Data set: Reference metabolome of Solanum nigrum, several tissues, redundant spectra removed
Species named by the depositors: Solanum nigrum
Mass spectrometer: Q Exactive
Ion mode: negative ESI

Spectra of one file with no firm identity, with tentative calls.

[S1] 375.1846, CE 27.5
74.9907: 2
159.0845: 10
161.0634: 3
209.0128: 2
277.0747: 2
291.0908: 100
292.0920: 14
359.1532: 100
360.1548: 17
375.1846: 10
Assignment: Formula candidates: C20H28N2O3P- (56% of fragment height); C21H28ClN2O2- (53% of fragment height). The first would be C20H29N2O3P as [M-H]-. Under C20H28N2O3P-: fragments: 359.1532 C19H24N2O3P-, 291.0908 C14H16N2O3P-.

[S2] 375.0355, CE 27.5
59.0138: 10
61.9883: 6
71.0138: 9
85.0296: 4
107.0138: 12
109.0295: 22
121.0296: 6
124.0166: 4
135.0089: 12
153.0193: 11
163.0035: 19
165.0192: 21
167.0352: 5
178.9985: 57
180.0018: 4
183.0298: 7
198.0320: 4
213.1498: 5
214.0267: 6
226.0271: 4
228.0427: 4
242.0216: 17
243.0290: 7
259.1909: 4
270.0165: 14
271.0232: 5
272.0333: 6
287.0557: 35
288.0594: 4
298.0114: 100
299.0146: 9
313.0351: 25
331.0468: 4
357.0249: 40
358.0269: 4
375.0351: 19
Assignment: Tentative composition C17H11O10-.

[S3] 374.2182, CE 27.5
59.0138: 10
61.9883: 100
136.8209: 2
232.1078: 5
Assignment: Formula candidates: C18H32NO7- (60% of fragment height). Small ions: 59.0138 C2H3O2-.

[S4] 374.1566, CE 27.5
57.9239: 2
59.0138: 33 = C2H3O2-
61.9883: 9
66.0349: 4
69.9449: 3
69.9489: 5
71.0137: 3
82.0297: 9 = C4H4NO-
90.9712: 3
110.0247: 43 = C5H4NO2-
111.0201: 15 = C4H3N2O2-
111.0273: 3
122.0247: 2
130.0872: 77 = C6H12NO2-
131.0909: 2
140.0356: 5 = C6H6NO3-
143.9619: 2
145.0141: 3
146.9972: 4
152.0352: 8 = C7H6NO3-
153.0298: 3
174.9920: 14
200.0564: 22 = C8H10NO5- loss of C7H14N2O3
216.0545: 2
217.0026: 50
218.0690: 2
243.0619: 100
244.0648: 4
246.0655: 3
298.9288: 2
331.9873: 2
Assignment: Tentative composition C15H24N3O8-.

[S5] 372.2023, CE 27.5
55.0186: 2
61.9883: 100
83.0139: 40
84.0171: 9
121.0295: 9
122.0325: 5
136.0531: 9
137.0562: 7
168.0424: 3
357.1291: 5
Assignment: Formula candidates: C18H30NO7- (62% of fragment height). Under C18H30NO7-: fragments: 121.0295 C7H5O2-, 83.0139 C4H3O2-.

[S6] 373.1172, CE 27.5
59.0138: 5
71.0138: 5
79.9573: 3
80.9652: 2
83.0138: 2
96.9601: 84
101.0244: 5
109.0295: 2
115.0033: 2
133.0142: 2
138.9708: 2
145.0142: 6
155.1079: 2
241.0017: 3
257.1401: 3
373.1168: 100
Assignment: Formula candidates: C13H25O10S- (85% of fragment height). Small ions: 101.0244 C4H5O3-, 71.0138 C3H3O2-, 59.0138 C2H3O2-.

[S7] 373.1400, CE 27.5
59.0138: 46 = C2H3O2-
71.0137: 14 = C3H3O2-
73.0293: 4
83.0139: 3
89.0242: 4
94.0661: 2
101.0245: 16 = C4H5O3-
104.0507: 8 = C7H6N-
107.0377: 6
108.0456: 9 = C6H6NO-
115.0039: 4 = C4H3O4-
122.0611: 36 = C7H8NO-
132.0455: 72 = C8H6NO-
133.0488: 3
134.0612: 3
145.0142: 20 = C5H5O5-
148.0402: 7 = C8H6NO2-
152.0114: 3
152.0716: 93 = C8H10NO2-
153.0748: 4
155.1081: 2
176.0351: 11 = C9H6NO3- loss of C10H15NO3
208.0612: 5 = C10H10NO4- loss of C9H11NO2
213.0919: 2
231.1017: 3
257.0818: 8 = C15H13O4- loss of C4H8N2O2
269.1292: 6
273.1244: 8 = C15H17N2O3- loss of C4H4O3
297.1241: 28
298.1266: 4
313.1173: 4
341.1137: 100
342.1169: 12
373.1393: 20 = precursor
Assignment: C19H21N2O6-; most likely C19H22N2O6 as [M-H]-. No structure assigned.

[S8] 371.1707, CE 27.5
55.0187: 4 = C3H3O-
59.0137: 35 = C2H3O2-
71.0138: 23 = C3H3O2-
73.0295: 8 = C3H5O2-
83.0138: 100 = C4H3O2-
84.0173: 3
85.0295: 3
87.0086: 11 = C3H3O3-
87.0450: 2
93.0347: 4
96.9600: 3
115.0037: 13 = C4H3O4-
121.0294: 27 = C7H5O2-
123.0088: 4
133.0142: 7 = C4H5O5-
135.0451: 8 = C8H7O2-
136.0530: 32 = C8H8O2-•
138.0323: 2
168.0427: 13 = C8H8O4-•
179.0349: 5 = C9H7O4- loss of C9H20O4
191.0561: 18 = C7H11O6- loss of C11H16O2
211.0760: 2
235.0976: 6 = C13H15O4- loss of C5H12O4
253.0875: 2
254.0947: 2
255.0663: 2
255.1600: 69 = C14H23O4- loss of C4H4O4
256.1640: 6
283.1326: 8
309.1496: 2
311.1288: 5
327.1602: 6
356.1265: 9
Assignment: C18H27O8-; most likely C18H28O8 as [M-H]-. No structure assigned.

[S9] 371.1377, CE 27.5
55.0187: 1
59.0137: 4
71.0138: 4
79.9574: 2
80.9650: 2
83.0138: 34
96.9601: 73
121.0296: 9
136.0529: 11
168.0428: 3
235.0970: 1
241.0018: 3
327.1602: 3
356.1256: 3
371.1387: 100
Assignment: Formula candidates: C14H27O9S- (75% of fragment height). Small ions: 83.0138 C4H3O2-, 71.0138 C3H3O2-.

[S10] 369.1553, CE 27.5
57.0344: 22 = C3H5O-
59.0137: 4 = C2H3O2-
61.9882: 4
71.0138: 47 = C3H3O2-
73.0294: 14 = C3H5O2-
79.9574: 4
80.9651: 2
83.0502: 2
87.0452: 2
96.9600: 100
101.0243: 2
115.0036: 25 = C4H3O4-
123.0816: 5 = C8H11O-
133.0143: 2
135.1181: 2
138.9706: 2
147.1180: 9 = C11H15-
165.1283: 5 = C11H17O-
173.1334: 12 = C13H17- loss of C5H8O8
191.1442: 3
209.1181: 5 = C12H17O3- loss of C6H8O5
209.1549: 4
235.1332: 13
241.0024: 3
253.1444: 78 = C14H21O4- loss of C4H4O4
254.1479: 7
Assignment: The ion is C18H25O8-.

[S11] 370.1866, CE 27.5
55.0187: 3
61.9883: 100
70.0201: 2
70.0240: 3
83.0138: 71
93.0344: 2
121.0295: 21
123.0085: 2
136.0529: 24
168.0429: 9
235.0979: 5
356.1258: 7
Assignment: Formula candidates: C18H28NO7- (77% of fragment height). Under C18H28NO7-: fragment formulas: 235.0979 C13H15O4-, 121.0295 C7H5O2-, 83.0138 C4H3O2-.

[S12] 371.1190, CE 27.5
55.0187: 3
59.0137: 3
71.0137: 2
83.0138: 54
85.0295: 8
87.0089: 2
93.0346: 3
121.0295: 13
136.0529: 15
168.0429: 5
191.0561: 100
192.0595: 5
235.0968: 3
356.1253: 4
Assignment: Mass differences fit C6H12O6 to 191.0561. Small ions: 85.0295 C4H5O2-, 83.0138 C4H3O2-.

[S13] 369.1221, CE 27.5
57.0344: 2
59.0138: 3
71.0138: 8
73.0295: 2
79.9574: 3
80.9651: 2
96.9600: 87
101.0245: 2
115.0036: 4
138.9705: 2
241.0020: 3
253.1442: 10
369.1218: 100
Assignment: Formula candidates: C14H25O9S- (73% of fragment height). Small ions: 71.0138 C3H3O2-.

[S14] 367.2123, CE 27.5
59.0138: 100 = C2H3O2-
71.0137: 3
115.0038: 3
133.0139: 2
187.1340: 5 = C10H19O3- loss of C10H12O3
207.1392: 3
251.1283: 6
Assignment: Tentative composition C20H31O6-.

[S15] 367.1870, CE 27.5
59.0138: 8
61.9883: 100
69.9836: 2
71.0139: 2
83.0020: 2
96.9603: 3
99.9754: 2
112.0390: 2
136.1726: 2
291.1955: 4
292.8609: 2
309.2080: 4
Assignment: Formula candidates: C18H27N2O6- (55% of fragment height). Small ions: 59.0138 C2H3O2-.

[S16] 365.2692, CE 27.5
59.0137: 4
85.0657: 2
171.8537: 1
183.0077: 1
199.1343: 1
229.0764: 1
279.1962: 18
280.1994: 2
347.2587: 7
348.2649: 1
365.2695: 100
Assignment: C22H37O4-; most likely C22H38O4 as [M-H]-. No structure assigned.
